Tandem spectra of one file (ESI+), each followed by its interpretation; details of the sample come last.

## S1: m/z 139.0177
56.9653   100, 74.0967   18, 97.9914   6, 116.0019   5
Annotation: Likely inorganic or metal-containing ion. (p = 0.80). Retention 335 s.

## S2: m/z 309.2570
81.0700   4 C6H9+, 83.0856   2 C6H11+, 93.0699   3 C7H9+, 95.0856   4 C7H11+, 105.0699   3 C8H9+, 107.0855   5 C8H11+, 109.1012   4 C8H13+, 119.0855   2 C9H11+, 121.1011   4 C9H13+, 145.1012   48 C11H13+, 146.1045   3, 147.1168   7 C11H15+, 149.1325   18 C11H17+, 159.1169   5 C12H15+, 161.1325   6 C12H17+, 187.1482   2 C14H19+, 199.1482   9 C15H19+, 201.1637   10 C15H21+, 213.1638   7 C16H21+, 215.1796   9 C16H23+, 227.1795   7 C17H23+, 309.2571   100 C23H33+ precursor
Annotation: Best ion formula, uncertain: C23H33+. Another ion of the same compound would help confirm this. (p = 0.63). Retention 326 s.

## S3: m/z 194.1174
58.0656   14 C3H8N+, 89.0599   3, 95.0492   3 C6H7O+, 107.0491   3 C7H7O+, 135.0441   49 C8H7O2+, 138.0662   4, 154.1228   4, 167.0708   4, 194.1176   100 C11H16NO2+ precursor
Annotation: [M]+ of C11H16NO2; best candidate, uncertain: (4-carboxyphenyl)methyl-trimethylazanium, C[N+](C)(C)Cc1ccc(C(=O)O)cc1. (p = 0.56). Retention 338 s.
Candidates for C11H16NO2 [M]+, with the chance of each: 0.56 (4-carboxyphenyl)methyl-trimethylazanium, C[N+](C)(C)Cc1ccc(C(=O)O)cc1; 0.06 (3-carboxyphenyl)methyl-trimethylazanium, C[N+](C)(C)Cc1cccc(C(=O)O)c1; 0.38 other

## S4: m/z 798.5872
145.1012   12 C11H13+, 149.1326   5 C11H17+, 215.1792   4 C16H23+, 309.2570   61 C23H33+, 310.2602   7, 319.2415   5 C24H31+, 337.2523   17 C24H33O+, 355.2633   55 C24H35O2+, 356.2664   5, 373.2739   83 C24H37O3+, 374.2776   8, 391.2845   100 C24H39O4+, 392.2877   9
Annotation: [2M+NH4]+ of C24H38O4; best candidate, uncertain: 12-Ketolithocholic acid, CC(CCC(=O)O)C1CCC2C3CCC4CC(O)CCC4(C)C3CC(=O)C12C. Likely class: Steroids and steroid derivatives. Another ion of the same compound would help confirm this. (p = 0.53). Retention 326 s.

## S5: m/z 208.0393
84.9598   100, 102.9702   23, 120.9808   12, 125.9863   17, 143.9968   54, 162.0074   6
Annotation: Probably not a sample metabolite as such: calcium adduct ion, CaC7H10N3O2+. (p = 0.80). Retention 335 s.

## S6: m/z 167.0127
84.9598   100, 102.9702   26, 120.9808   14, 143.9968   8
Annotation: Likely inorganic or metal-containing ion. (p = 0.80). Retention 328 s.

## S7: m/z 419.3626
81.0700   18 C6H9+, 95.0857   15 C7H11+, 105.0699   100 C8H9+, 109.1013   16 C8H13+, 117.0696   30 C9H9+, 119.0856   13 C9H11+, 121.1011   11 C9H13+, 127.0354   56, 131.0855   43 C10H11+, 143.0856   10 C11H11+, 145.1016   20 C11H13+, 149.0962   19 C10H13O+, 159.1170   10 C12H15+, 161.1329   11 C12H17+, 187.1489   11 C14H19+, 201.1647   11 C15H21+, 215.1803   12 C16H23+, 295.0920   99, 355.2991   10 C25H39O+, 384.3260   100 C26H42NO+, 385.3308   13, 401.3478   42
Annotation: Ion C26H47N2O2+, likely [M+H]+ of C26H46N2O2; structure open. (p = 0.79). Retention 331 s.

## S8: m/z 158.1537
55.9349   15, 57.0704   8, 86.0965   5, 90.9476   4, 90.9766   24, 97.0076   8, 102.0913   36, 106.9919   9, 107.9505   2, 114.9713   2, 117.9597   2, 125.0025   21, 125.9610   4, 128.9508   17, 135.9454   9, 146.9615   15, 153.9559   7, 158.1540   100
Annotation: Ion C9H20NO+, likely [M+H]+ of C9H19NO; structure open. Retention 328 s.

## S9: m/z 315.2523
67.0546   26 C5H7+, 69.0704   7 C5H9+, 81.0700   37 C6H9+, 83.0856   7 C6H11+, 85.1012   8 C6H13+, 93.0700   6 C7H9+, 95.0854   35 C7H11+, 99.0803   6 C6H11O+, 105.0335   21 C7H5O+, 107.0858   5 C8H11+, 109.1010   21 C8H13+, 113.0961   9 C7H13O+, 121.1013   8 C9H13+, 123.1167   8 C9H15+, 133.1012   7 C10H13+, 135.1165   7 C10H15+, 137.1317   7 C10H17+, 147.1172   7 C11H15+, 149.0597   100, 149.1329   7 C11H17+, 261.2208   7 C18H29O+, 279.2325   42 C18H31O2+
Annotation: Ion C18H35O4+, likely [M+H]+ of C18H34O4; structure open. Likely class: Fatty Acyls. (p = 0.75). Retention 334 s.

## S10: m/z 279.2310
67.0546   53 C5H7+, 69.0703   16 C5H9+, 71.0859   28 C5H11+, 80.9479   45, 81.0700   84 C6H9+, 83.0857   15 C6H11+, 85.1014   33 C6H13+, 95.0855   89 C7H11+, 99.0805   26 C6H11O+, 107.0856   22 C8H11+, 109.1013   32 C8H13+, 113.0962   33 C7H13O+, 121.1011   25 C9H13+, 123.1169   23 C9H15+, 133.1015   15 C10H13+, 135.1169   19 C10H15+, 137.1326   19 C10H17+, 147.1167   30 C11H15+, 149.0233   99, 219.0575   18, 261.2207   21 C18H29O+, 279.2318   100 C18H31O2+ precursor
Annotation: Composition C18H31O2+; not identified further. (p = 1.00). Retention 333 s.

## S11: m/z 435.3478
81.0701   39 C6H9+, 89.0596   16, 93.0696   15 C7H9+, 95.0854   49 C7H11+, 107.0854   30 C8H11+, 109.1012   61 C8H13+, 121.1011   37 C9H13+, 123.1172   29 C9H15+, 135.1173   29 C10H15+, 145.1013   34 C11H13+, 147.1170   45 C11H15+, 149.0238   39 C8H5O3+, 155.0701   26 C8H11O3+, 159.1169   30 C12H15+, 161.1326   37 C12H17+, 215.1799   30 C16H23+, 255.2104   15, 325.2511   31, 371.2579   30, 381.3154   76 C27H41O+, 399.3253   100 C27H43O2+, 417.3384   100
Annotation: Likely Latimerol, CC(CCCC(CO)CO)C1CCC2C3C(O)CC4CC(O)CCC4(C)C3CC(O)C12C or a close isomer (C27H48O5, [M+H-H2O]+). Likely class: Steroids and steroid derivatives. (p = 0.80). Retention 328 s.

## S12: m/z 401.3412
69.0702   13 C5H9+, 81.0700   38 C6H9+, 85.0648   23 C5H9O+, 95.0854   34 C7H11+, 107.0852   12 C8H11+, 109.1010   39 C8H13+, 115.0865   14, 121.1012   14 C9H13+, 123.1168   15 C9H15+, 129.9875   11, 133.1011   15 C10H13+, 145.1014   29 C11H13+, 149.0958   25 C10H13O+, 159.1169   27 C12H15+, 161.1324   10 C12H17+, 165.0914   33 C10H13O2+, 173.1326   14 C13H17+, 199.1476   10 C15H19+, 213.1645   23 C16H21+, 255.2098   11 C19H27+, 383.3329   100, 401.3427   43 C27H45O2+ precursor
Annotation: Composition C27H45O2+; not identified further. Likely class: Steroids and steroid derivatives. (p = 1.00). Retention 336 s.

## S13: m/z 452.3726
81.0700   19 C6H9+, 83.0856   11 C6H11+, 95.0856   21 C7H11+, 107.0853   13 C8H11+, 109.1012   28 C8H13+, 145.1012   12 C11H13+, 159.1172   13 C12H15+, 210.1848   14 C13H24NO+, 213.1637   11 C16H21+, 251.1789   15, 253.1946   12, 255.2103   16, 281.2255   12, 363.3045   37 C27H39+, 381.3155   66 C27H41O+, 382.3193   11, 397.3015   17, 399.3261   100 C27H43O2+, 400.3294   17, 411.2516   50, 415.3149   13, 417.3369   51 C27H45O3+
Annotation: Ion C27H50NO4+, likely [M+NH4]+ of C27H46O4; structure open. Likely class: Steroids and steroid derivatives. (p = 0.93). Retention 328 s.
Candidates for C27H46O4 [M+NH4]+, with the chance of each: 0.12 3alpha,7alpha,12alpha-trihydroxy-5beta-cholestan-26-al, CC(C=O)CCCC(C)C1CCC2C3C(O)CC4CC(O)CCC4(C)C3CC(O)C12C; 0.04 5-Cholestene-3beta,7alpha,12alpha,25-tetrol, CC(CCCC(C)(C)O)C1CCC2C3C(O)C=C4CC(O)CCC4(C)C3CC(O)C12C; 0.03 CC(CCC(O)C(C)(C)O)C1CCC2C3C(O)CC4CC(=O)CCC4(C)C3CCC12C; 0.81 other

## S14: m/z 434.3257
81.0699   41 C6H9+, 93.0699   21 C7H9+, 95.0853   45 C7H11+, 97.1010   16 C7H13+, 107.0854   48 C8H11+, 109.1011   43 C8H13+, 119.0856   89 C9H11+, 120.0890   58, 135.0804   21 C9H11O+, 145.1012   42 C11H13+, 147.1172   17 C11H15+, 149.0959   20 C10H13O+, 159.1172   24 C12H15+, 161.1329   21 C12H17+, 371.2580   22 C24H35O3+, 379.2923   47, 381.3164   47, 397.3046   100, 398.3099   23, 415.3140   51, 417.3360   17, 434.3241   80 C26H44NO4+ precursor
Annotation: Composition C26H44NO4+; not identified further. This scan alone may not settle the call. (p = 0.95). Retention 329 s.

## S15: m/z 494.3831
60.0561   100, 69.0703   9 C5H9+, 81.0700   15 C6H9+, 93.0700   7 C7H9+, 95.0855   30 C7H11+, 109.1014   11 C8H13+, 119.0855   8 C9H11+, 121.1014   12 C9H13+, 123.1169   9 C9H15+, 149.0963   10 C10H13O+, 159.1170   7 C12H15+, 165.0911   97 C10H13O2+, 205.1236   14, 263.1623   23, 282.9886   7, 299.1839   30, 433.2327   15, 449.2097   7, 492.4021   8
Annotation: Best ion formula, uncertain: C29H52NO5+. (p = 0.61). Retention 330 s.

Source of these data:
Sample origin: Homo sapiens
Acquired on: Q Exactive
Preparation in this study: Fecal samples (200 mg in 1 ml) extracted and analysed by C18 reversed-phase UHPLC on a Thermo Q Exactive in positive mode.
Study design: Human stool samples were stored either dry or in buffer to optimise fecal metabolomics sample handling. Paired samples from the same specimens were compared between the two storage conditions, alongside blanks, washes and standard mixes.
This injection: material: stool; method: C18 RP UHPLC positive, Q Exactive; treatment: stored dry (no buffer)
Data set: Neurogerm Core buffer-stored samples.
MassIVE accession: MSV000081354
